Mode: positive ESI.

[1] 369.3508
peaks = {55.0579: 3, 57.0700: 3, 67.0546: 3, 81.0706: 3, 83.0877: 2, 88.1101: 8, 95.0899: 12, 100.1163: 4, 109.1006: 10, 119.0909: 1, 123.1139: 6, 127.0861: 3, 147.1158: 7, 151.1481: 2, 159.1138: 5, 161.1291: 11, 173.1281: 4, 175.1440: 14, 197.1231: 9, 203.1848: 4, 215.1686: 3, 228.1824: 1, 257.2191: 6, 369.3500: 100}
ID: Composition C27H45+; not identified further. Elutes at 2.9 min.

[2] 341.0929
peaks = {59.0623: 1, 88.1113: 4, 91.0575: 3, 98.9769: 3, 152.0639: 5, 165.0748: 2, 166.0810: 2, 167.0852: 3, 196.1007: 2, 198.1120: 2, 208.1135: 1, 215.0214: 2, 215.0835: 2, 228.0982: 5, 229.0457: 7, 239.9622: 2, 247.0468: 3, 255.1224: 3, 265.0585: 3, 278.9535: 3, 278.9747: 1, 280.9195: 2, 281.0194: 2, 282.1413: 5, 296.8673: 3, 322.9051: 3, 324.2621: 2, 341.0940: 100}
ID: Composition C19H18O4P+; not identified further. Elutes at 3.7 min.

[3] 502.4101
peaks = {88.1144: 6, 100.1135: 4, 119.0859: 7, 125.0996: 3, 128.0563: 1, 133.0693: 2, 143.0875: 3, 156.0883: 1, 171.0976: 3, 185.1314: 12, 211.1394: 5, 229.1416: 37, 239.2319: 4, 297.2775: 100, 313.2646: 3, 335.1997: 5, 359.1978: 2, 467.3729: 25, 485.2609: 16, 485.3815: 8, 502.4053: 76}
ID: Losses from the precursor: H2O + NH3 to 467.3729. By mass alone: 119.0859 C9H11+. Elutes at 3.4 min.

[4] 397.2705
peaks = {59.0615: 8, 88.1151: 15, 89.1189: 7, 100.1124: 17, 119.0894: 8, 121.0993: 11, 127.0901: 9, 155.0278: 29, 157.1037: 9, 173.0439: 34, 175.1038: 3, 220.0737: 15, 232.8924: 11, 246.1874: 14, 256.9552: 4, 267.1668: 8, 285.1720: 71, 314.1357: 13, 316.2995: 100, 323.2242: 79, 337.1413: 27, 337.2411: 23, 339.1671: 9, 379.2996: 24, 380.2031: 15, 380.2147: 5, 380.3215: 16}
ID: Composition C21H42KO4+; not identified further. Another ion of the same compound would help confirm this. Elutes at 3.7 min.

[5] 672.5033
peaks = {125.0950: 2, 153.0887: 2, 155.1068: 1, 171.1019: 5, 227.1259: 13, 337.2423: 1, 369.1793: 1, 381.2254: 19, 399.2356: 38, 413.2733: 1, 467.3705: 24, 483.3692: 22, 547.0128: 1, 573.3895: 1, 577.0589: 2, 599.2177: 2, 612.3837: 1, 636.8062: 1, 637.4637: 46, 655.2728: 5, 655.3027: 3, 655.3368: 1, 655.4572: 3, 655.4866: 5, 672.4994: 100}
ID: Fragments: 637.4637 C37H65O8+, 483.3692 C28H51O6+, 467.3705 C28H51O5+, 399.2356 C21H35O7+. Ion formula probably C37H70NO9+. Elutes at 3.5 min.

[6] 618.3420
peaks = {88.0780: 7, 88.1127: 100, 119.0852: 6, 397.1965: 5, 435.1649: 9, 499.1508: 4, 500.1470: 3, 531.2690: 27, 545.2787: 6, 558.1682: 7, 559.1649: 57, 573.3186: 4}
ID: By mass alone: 119.0852 C9H11+, 88.1127 C5H14N+. Elutes at 3.0 min.

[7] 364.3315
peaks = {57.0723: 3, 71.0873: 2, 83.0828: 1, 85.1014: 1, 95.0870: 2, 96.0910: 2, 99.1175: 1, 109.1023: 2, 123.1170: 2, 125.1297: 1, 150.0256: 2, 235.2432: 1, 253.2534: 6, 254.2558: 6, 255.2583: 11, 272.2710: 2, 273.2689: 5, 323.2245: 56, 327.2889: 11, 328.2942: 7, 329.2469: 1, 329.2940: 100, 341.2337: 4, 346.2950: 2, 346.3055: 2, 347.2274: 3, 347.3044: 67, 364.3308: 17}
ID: Losses from the precursor: NH3 to 347.3044, H2O + NH3 to 329.2940. Ion formula probably C20H44NO4+. What was isolated is the M+2 isotope of that ion. (p = 0.55). Elutes at 3.2 min.

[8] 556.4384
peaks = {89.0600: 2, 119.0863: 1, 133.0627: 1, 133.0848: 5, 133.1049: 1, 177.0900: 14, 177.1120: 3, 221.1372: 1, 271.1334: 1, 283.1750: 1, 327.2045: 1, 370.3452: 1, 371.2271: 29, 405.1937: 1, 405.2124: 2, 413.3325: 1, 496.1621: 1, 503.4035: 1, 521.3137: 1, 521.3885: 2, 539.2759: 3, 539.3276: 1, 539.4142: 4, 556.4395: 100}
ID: Losses from the precursor: NH3 to 539.4142. By mass alone: 89.0600 C4H9O2+. Ranked ion formulas (unconfirmed): C32H62NO4S+ 0.12. Elutes at 3.6 min.

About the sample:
Run details: run type: pooled QC; method: positive mode
Dataset: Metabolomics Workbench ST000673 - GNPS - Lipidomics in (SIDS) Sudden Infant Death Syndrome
Keywords: Metabolomics Workbench, ST000673, MS analysis
Accession: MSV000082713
